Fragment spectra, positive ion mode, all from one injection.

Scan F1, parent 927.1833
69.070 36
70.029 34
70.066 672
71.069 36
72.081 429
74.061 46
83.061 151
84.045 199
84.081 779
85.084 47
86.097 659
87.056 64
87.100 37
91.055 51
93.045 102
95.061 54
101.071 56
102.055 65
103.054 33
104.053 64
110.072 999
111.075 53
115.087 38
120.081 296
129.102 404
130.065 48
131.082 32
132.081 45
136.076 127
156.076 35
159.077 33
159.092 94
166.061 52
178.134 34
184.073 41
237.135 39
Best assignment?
By mass alone: 159.092 C10H11N2+, 120.081 C8H10N+, 110.072 C5H8N3+, 102.055 C4H8NO2+, 101.071 C4H9N2O+, 95.061 C5H7N2+, 93.045 C5H5N2+, 91.055 C7H7+, 87.056 C3H7N2O+, 86.097 C5H12N+, 84.081 C5H10N+, 84.045 C4H6NO+, 83.061 C4H7N2+, 72.081 C4H10N+, 70.066 C4H8N+. No formula scored well. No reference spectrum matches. Retention 347 s.

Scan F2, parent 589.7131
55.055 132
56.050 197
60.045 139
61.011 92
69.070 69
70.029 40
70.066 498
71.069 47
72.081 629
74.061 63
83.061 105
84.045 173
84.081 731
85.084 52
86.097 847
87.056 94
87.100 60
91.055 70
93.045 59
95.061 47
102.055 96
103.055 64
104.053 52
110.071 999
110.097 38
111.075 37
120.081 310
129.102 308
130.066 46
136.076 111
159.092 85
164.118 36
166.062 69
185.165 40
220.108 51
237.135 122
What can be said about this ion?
By mass alone: 159.092 C10H11N2+, 120.081 C8H10N+, 110.071 C5H8N3+, 103.055 C8H7+, 102.055 C4H8NO2+, 93.045 C5H5N2+, 91.055 C7H7+, 87.056 C3H7N2O+, 86.097 C5H12N+, 84.081 C5H10N+, 84.045 C4H6NO+, 83.061 C4H7N2+, 74.061 C3H8NO+, 72.081 C4H10N+, 70.066 C4H8N+, 69.070 C5H9+, 60.045 C2H6NO+, 56.050 C3H6N+, 55.055 C4H7+. No formula scored well. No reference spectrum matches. Retention 350 s.

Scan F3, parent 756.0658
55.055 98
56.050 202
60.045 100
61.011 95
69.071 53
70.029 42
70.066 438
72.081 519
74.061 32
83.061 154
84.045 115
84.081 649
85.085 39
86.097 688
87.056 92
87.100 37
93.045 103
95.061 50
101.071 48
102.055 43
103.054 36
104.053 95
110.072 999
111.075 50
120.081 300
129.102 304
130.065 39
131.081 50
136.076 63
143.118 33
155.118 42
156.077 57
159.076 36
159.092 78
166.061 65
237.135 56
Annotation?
By mass alone: 159.092 C10H11N2+, 156.077 C6H10N3O2+, 131.081 C5H11N2O2+, 120.081 C8H10N+, 110.072 C5H8N3+, 93.045 C5H5N2+, 87.056 C3H7N2O+, 86.097 C5H12N+, 84.081 C5H10N+, 84.045 C4H6NO+, 83.061 C4H7N2+, 72.081 C4H10N+, 70.066 C4H8N+, 69.071 C5H9+, 60.045 C2H6NO+, 56.050 C3H6N+, 55.055 C4H7+. No formula scored well. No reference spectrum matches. Retention 351 s.

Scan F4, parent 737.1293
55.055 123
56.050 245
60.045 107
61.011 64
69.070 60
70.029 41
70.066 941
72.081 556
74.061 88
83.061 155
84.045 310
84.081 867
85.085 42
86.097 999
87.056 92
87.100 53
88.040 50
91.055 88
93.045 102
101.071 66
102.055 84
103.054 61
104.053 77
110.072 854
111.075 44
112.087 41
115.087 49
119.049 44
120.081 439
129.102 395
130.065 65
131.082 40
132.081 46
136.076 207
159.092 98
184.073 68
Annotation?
By mass alone: 159.092 C10H11N2+, 130.065 C9H8N+, 120.081 C8H10N+, 110.072 C5H8N3+, 103.054 C8H7+, 102.055 C4H8NO2+, 101.071 C4H9N2O+, 93.045 C5H5N2+, 91.055 C7H7+, 88.040 C3H6NO2+, 87.056 C3H7N2O+, 86.097 C5H12N+, 84.081 C5H10N+, 84.045 C4H6NO+, 83.061 C4H7N2+, 74.061 C3H8NO+, 72.081 C4H10N+, 70.066 C4H8N+, 69.070 C5H9+, 60.045 C2H6NO+, 56.050 C3H6N+, 55.055 C4H7+. No formula scored well. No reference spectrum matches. Retention 352 s.

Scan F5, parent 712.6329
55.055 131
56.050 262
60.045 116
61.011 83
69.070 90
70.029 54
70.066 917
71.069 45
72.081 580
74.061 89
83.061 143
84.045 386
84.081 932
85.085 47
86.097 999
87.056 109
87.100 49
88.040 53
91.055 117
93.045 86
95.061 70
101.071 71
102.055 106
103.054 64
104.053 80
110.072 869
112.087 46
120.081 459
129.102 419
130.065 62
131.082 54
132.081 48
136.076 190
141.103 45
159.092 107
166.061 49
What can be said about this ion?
By mass alone: 159.092 C10H11N2+, 131.082 C5H11N2O2+, 130.065 C9H8N+, 120.081 C8H10N+, 110.072 C5H8N3+, 103.054 C8H7+, 102.055 C4H8NO2+, 101.071 C4H9N2O+, 95.061 C5H7N2+, 93.045 C5H5N2+, 91.055 C7H7+, 88.040 C3H6NO2+, 87.056 C3H7N2O+, 86.097 C5H12N+, 84.081 C5H10N+, 84.045 C4H6NO+, 83.061 C4H7N2+, 74.061 C3H8NO+, 72.081 C4H10N+, 70.066 C4H8N+, 70.029 C3H4NO+, 69.070 C5H9+, 60.045 C2H6NO+, 56.050 C3H6N+, 55.055 C4H7+. Candidate ion formulas, none certain: C45H82N3O3+, score 0.20. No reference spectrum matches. Retention 353 s.

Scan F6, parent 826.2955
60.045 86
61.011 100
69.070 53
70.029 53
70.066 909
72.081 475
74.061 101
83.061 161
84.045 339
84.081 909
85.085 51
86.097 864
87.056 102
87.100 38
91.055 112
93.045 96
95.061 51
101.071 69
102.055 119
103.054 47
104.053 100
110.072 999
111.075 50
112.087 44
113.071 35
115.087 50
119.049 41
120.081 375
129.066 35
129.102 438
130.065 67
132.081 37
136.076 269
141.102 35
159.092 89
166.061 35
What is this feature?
By mass alone: 159.092 C10H11N2+, 130.065 C9H8N+, 120.081 C8H10N+, 110.072 C5H8N3+, 102.055 C4H8NO2+, 101.071 C4H9N2O+, 95.061 C5H7N2+, 93.045 C5H5N2+, 91.055 C7H7+, 87.056 C3H7N2O+, 86.097 C5H12N+, 84.081 C5H10N+, 84.045 C4H6NO+, 83.061 C4H7N2+, 74.061 C3H8NO+, 72.081 C4H10N+, 70.066 C4H8N+, 70.029 C3H4NO+, 69.070 C5H9+, 60.045 C2H6NO+. No formula scored well. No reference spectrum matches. Retention 353 s.

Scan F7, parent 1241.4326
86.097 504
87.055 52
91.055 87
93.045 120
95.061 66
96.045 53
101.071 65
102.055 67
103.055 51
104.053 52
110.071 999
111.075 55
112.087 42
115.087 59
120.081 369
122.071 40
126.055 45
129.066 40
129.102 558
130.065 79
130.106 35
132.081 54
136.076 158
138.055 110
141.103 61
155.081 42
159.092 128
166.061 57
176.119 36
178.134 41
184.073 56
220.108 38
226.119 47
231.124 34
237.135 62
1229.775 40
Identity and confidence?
By mass alone: 159.092 C10H11N2+, 132.081 C9H10N+, 130.065 C9H8N+, 120.081 C8H10N+, 115.087 C5H11N2O+, 110.071 C5H8N3+, 103.055 C8H7+, 102.055 C4H8NO2+, 101.071 C4H9N2O+, 95.061 C5H7N2+, 93.045 C5H5N2+, 91.055 C7H7+, 87.055 C3H7N2O+, 86.097 C5H12N+. No formula scored well. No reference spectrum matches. Retention 353 s.

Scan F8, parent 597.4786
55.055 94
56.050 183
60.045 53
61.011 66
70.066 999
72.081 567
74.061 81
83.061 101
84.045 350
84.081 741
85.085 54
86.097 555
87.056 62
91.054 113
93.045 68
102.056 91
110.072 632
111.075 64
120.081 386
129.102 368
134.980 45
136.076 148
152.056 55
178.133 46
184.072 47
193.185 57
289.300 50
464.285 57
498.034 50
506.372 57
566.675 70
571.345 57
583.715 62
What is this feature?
By mass alone: 120.081 C8H10N+, 102.056 C4H8NO2+, 93.045 C5H5N2+, 91.054 C7H7+, 87.056 C3H7N2O+, 86.097 C5H12N+, 84.081 C5H10N+, 84.045 C4H6NO+, 83.061 C4H7N2+, 74.061 C3H8NO+, 72.081 C4H10N+, 70.066 C4H8N+, 60.045 C2H6NO+, 56.050 C3H6N+, 55.055 C4H7+. No formula scored well. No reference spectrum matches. Retention 354 s.

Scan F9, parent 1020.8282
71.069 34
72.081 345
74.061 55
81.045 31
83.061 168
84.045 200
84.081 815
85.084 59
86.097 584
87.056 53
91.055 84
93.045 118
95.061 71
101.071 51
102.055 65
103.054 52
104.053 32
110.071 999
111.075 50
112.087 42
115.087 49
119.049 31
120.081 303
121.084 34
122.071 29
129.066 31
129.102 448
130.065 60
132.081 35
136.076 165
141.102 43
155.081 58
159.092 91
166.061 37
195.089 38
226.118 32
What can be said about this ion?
By mass alone: 159.092 C10H11N2+, 130.065 C9H8N+, 120.081 C8H10N+, 110.071 C5H8N3+, 103.054 C8H7+, 102.055 C4H8NO2+, 101.071 C4H9N2O+, 95.061 C5H7N2+, 93.045 C5H5N2+, 91.055 C7H7+, 87.056 C3H7N2O+, 86.097 C5H12N+, 84.081 C5H10N+, 84.045 C4H6NO+, 83.061 C4H7N2+, 74.061 C3H8NO+, 72.081 C4H10N+. No formula scored well. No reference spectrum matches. Retention 355 s.

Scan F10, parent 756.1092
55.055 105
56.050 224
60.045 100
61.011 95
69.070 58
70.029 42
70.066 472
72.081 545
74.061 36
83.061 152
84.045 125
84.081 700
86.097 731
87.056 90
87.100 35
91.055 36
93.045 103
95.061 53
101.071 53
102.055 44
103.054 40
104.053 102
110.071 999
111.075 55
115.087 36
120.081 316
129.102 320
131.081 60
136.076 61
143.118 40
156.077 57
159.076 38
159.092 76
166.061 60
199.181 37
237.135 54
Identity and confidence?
By mass alone: 159.092 C10H11N2+, 156.077 C6H10N3O2+, 131.081 C5H11N2O2+, 120.081 C8H10N+, 110.071 C5H8N3+, 101.071 C4H9N2O+, 95.061 C5H7N2+, 93.045 C5H5N2+, 87.056 C3H7N2O+, 86.097 C5H12N+, 84.081 C5H10N+, 84.045 C4H6NO+, 83.061 C4H7N2+, 72.081 C4H10N+, 70.066 C4H8N+, 69.070 C5H9+, 60.045 C2H6NO+, 56.050 C3H6N+, 55.055 C4H7+. No formula scored well. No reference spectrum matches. Retention 356 s.

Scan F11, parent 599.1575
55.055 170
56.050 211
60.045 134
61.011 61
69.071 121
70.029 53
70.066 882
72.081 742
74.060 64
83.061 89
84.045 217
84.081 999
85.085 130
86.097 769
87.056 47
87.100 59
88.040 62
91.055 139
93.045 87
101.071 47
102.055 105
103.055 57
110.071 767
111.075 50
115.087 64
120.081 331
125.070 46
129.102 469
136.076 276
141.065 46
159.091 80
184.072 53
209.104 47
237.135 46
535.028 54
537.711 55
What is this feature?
By mass alone: 136.076 C8H10NO+, 120.081 C8H10N+, 115.087 C5H11N2O+, 110.071 C5H8N3+, 103.055 C8H7+, 102.055 C4H8NO2+, 93.045 C5H5N2+, 91.055 C7H7+, 88.040 C3H6NO2+, 86.097 C5H12N+, 84.081 C5H10N+, 84.045 C4H6NO+, 83.061 C4H7N2+, 74.060 C3H8NO+, 72.081 C4H10N+, 70.066 C4H8N+, 70.029 C3H4NO+, 69.071 C5H9+, 60.045 C2H6NO+, 56.050 C3H6N+, 55.055 C4H7+. No formula scored well. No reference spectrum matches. Retention 356 s.

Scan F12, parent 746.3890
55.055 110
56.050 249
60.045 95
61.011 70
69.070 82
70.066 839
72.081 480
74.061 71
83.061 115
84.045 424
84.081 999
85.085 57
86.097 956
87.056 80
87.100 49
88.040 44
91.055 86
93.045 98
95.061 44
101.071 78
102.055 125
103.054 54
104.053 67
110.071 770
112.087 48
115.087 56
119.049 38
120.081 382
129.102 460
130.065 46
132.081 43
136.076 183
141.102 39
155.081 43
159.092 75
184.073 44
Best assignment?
By mass alone: 159.092 C10H11N2+, 120.081 C8H10N+, 115.087 C5H11N2O+, 110.071 C5H8N3+, 103.054 C8H7+, 102.055 C4H8NO2+, 101.071 C4H9N2O+, 93.045 C5H5N2+, 91.055 C7H7+, 87.056 C3H7N2O+, 86.097 C5H12N+, 84.081 C5H10N+, 84.045 C4H6NO+, 83.061 C4H7N2+, 74.061 C3H8NO+, 72.081 C4H10N+, 70.066 C4H8N+, 69.070 C5H9+, 60.045 C2H6NO+, 56.050 C3H6N+, 55.055 C4H7+. No formula scored well. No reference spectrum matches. Retention 357 s.

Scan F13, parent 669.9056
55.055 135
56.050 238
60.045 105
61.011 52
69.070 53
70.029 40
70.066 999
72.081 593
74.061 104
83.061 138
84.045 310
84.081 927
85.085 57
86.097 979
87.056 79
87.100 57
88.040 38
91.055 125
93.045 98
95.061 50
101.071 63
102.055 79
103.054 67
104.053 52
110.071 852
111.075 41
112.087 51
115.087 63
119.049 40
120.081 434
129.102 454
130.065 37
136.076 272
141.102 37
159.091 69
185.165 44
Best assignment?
By mass alone: 159.091 C10H11N2+, 120.081 C8H10N+, 115.087 C5H11N2O+, 112.087 C5H10N3+, 110.071 C5H8N3+, 103.054 C8H7+, 102.055 C4H8NO2+, 101.071 C4H9N2O+, 95.061 C5H7N2+, 93.045 C5H5N2+, 91.055 C7H7+, 87.056 C3H7N2O+, 86.097 C5H12N+, 84.081 C5H10N+, 84.045 C4H6NO+, 83.061 C4H7N2+, 74.061 C3H8NO+, 72.081 C4H10N+, 70.066 C4H8N+, 69.070 C5H9+, 60.045 C2H6NO+, 56.050 C3H6N+, 55.055 C4H7+. No formula scored well. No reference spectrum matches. Retention 358 s.

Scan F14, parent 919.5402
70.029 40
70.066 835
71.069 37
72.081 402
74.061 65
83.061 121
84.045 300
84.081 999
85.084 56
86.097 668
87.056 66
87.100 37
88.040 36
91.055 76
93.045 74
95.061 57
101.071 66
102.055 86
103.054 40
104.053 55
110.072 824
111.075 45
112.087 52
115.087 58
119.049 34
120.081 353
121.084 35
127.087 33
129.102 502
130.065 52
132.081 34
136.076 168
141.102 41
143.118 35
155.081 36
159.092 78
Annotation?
By mass alone: 159.092 C10H11N2+, 130.065 C9H8N+, 120.081 C8H10N+, 115.087 C5H11N2O+, 110.072 C5H8N3+, 102.055 C4H8NO2+, 101.071 C4H9N2O+, 95.061 C5H7N2+, 93.045 C5H5N2+, 91.055 C7H7+, 87.056 C3H7N2O+, 86.097 C5H12N+, 84.081 C5H10N+, 84.045 C4H6NO+, 83.061 C4H7N2+, 74.061 C3H8NO+, 72.081 C4H10N+, 70.066 C4H8N+. No formula scored well. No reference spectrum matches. Retention 360 s.

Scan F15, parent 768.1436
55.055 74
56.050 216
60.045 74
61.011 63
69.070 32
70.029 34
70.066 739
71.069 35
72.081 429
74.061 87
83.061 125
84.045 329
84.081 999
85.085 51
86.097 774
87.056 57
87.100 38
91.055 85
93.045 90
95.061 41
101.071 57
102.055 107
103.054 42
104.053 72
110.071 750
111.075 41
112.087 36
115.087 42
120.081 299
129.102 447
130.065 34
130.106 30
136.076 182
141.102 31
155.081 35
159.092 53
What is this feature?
By mass alone: 159.092 C10H11N2+, 120.081 C8H10N+, 110.071 C5H8N3+, 102.055 C4H8NO2+, 101.071 C4H9N2O+, 93.045 C5H5N2+, 91.055 C7H7+, 87.056 C3H7N2O+, 86.097 C5H12N+, 84.081 C5H10N+, 84.045 C4H6NO+, 83.061 C4H7N2+, 74.061 C3H8NO+, 72.081 C4H10N+, 70.066 C4H8N+, 60.045 C2H6NO+, 56.050 C3H6N+, 55.055 C4H7+. No formula scored well. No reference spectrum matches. Retention 360 s.

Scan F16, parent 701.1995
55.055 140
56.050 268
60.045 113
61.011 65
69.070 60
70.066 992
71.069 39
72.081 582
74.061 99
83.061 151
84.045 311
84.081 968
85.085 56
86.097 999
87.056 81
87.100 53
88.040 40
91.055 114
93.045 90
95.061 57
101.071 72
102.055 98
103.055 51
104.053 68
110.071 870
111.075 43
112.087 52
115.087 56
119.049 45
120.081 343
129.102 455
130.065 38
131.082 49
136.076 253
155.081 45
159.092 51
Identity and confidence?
By mass alone: 159.092 C10H11N2+, 120.081 C8H10N+, 115.087 C5H11N2O+, 112.087 C5H10N3+, 110.071 C5H8N3+, 103.055 C8H7+, 102.055 C4H8NO2+, 101.071 C4H9N2O+, 95.061 C5H7N2+, 93.045 C5H5N2+, 91.055 C7H7+, 87.056 C3H7N2O+, 86.097 C5H12N+, 84.081 C5H10N+, 84.045 C4H6NO+, 83.061 C4H7N2+, 74.061 C3H8NO+, 72.081 C4H10N+, 70.066 C4H8N+, 69.070 C5H9+, 60.045 C2H6NO+, 56.050 C3H6N+, 55.055 C4H7+. No formula scored well. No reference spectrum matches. Retention 361 s.

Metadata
Species: Golden Syrian hamster
MS platform: Q Exactive Plus
Study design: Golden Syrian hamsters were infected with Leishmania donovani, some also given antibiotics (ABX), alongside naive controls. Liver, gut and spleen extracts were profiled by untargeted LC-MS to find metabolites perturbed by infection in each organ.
Sample metadata: method: C8 column, positive mode, Q Exactive Plus; treatment: antibiotics; health: infected with Leishmania donovani; material: spleen
Study: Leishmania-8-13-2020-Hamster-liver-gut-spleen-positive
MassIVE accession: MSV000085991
